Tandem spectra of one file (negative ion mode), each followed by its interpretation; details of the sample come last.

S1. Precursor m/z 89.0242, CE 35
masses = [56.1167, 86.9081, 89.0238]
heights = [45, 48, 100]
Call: Composition C3H5O3-; not identified further. Possibly formed in the source. Eluted at 17.1 min.

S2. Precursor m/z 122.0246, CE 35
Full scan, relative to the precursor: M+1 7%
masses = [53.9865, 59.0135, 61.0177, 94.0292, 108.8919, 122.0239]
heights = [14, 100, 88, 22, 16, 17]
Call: Tentative composition C6H4NO2-. Eluted at 17.1 min.

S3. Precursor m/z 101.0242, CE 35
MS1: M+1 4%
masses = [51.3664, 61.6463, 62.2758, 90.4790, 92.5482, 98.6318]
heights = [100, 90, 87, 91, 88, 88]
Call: Composition C4H5O3-; not identified further. A better scan would help confirm this. Much of the strong signal is not assigned to this ion. Eluted at 17.1 min.

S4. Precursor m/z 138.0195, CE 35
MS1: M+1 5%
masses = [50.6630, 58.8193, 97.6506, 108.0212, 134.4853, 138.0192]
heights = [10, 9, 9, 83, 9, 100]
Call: Composition C6H4NO3-; not identified further. A better scan would help confirm this. Eluted at 17.1 min.

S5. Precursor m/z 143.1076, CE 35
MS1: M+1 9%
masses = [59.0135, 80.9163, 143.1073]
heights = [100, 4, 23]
assignment = ["C2H3O2- loss of C6H12", "", "precursor"]
Call: C8H15O2-; most likely C8H16O2 as [M-H]-. No structure assigned. Eluted at 17.1 min.
Ranked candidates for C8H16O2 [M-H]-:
Hexyl acetate, CCCCCCOC(C)=O: 0.25
not listed: 0.75

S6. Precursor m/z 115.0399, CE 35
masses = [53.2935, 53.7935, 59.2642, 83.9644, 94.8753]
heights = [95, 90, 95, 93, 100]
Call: Composition C5H7O3-; not identified further. A better scan would help confirm this. Much of the strong signal is not assigned to this ion. The spectrum may be mixed. Eluted at 17.1 min.

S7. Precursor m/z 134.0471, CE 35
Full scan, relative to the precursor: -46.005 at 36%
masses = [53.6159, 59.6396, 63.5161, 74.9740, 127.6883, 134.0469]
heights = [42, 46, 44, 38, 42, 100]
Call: Composition C5H4N5-; not identified further. A better scan would help confirm this. Much of the strong signal is not assigned to this ion. Eluted at 17.1 min.

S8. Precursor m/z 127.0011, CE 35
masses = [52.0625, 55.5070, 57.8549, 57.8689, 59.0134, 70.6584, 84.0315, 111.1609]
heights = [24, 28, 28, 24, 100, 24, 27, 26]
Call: Tentative composition C3H4NaO4-. Another ion of the same compound would help confirm this. Much of the strong signal is not assigned to this ion. Eluted at 17.1 min.

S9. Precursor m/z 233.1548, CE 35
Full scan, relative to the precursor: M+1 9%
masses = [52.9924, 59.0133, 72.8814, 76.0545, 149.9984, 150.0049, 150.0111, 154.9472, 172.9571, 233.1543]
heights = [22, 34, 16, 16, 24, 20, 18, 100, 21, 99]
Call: Composition C15H21O2-; not identified further. A better scan would help confirm this. Much of the strong signal is not assigned to this ion. Eluted at 17.1 min.

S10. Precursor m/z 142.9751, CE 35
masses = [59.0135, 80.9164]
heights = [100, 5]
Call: Tentative composition C2H4ClO5-. Another ion of the same compound would help confirm this. The spectrum may be mixed. Eluted at 17.1 min.

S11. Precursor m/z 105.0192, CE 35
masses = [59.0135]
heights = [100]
assignment = ["C2H3O2- loss of CH2O2"]
Call: Composition C3H5O4-; not identified further. A better scan would help confirm this. Eluted at 17.1 min.

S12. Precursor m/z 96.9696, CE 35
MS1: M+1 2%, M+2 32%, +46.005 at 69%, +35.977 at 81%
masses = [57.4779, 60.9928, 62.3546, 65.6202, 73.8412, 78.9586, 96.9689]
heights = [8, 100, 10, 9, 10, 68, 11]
assignment = ["", "CHO3- loss of HCl", "", "", "", "CClO2- loss of H2O", "precursor"]
Call: CH2ClO3-; most likely CH3ClO3 as [M-H]-. No structure assigned. A better scan would help confirm this. Eluted at 17.1 min.
Ranked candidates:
chloromethanetriol, OC(O)(O)Cl as [M-H]-: 0.28
Carbonic acid, O=C(O)O as [M+Cl]-: 0.08
not listed: 0.64

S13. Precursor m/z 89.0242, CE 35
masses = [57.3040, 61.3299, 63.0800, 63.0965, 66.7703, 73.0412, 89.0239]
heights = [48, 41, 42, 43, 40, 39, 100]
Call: Composition C3H5O3-; not identified further. Possibly formed in the source. Much of the strong signal is not assigned to this ion. Eluted at 17.2 min.

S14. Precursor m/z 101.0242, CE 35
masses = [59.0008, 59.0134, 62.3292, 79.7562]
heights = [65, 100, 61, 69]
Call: Composition C4H5O3-; not identified further. A better scan would help confirm this. Much of the strong signal is not assigned to this ion. Eluted at 17.2 min.

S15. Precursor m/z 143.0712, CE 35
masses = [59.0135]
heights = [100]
assignment = ["C2H3O2- loss of C5H8O"]
Call: C7H11O3-; most likely C7H12O3 as [M-H]-. No structure assigned. The spectrum may be mixed. Eluted at 17.2 min.

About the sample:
Organism or sample type: Vibrio cholerae
Instrument: Thermo Fusion Orbitrap
Material: bacterial cells
Method: hilic neg
Strain: N16961 background
Sample: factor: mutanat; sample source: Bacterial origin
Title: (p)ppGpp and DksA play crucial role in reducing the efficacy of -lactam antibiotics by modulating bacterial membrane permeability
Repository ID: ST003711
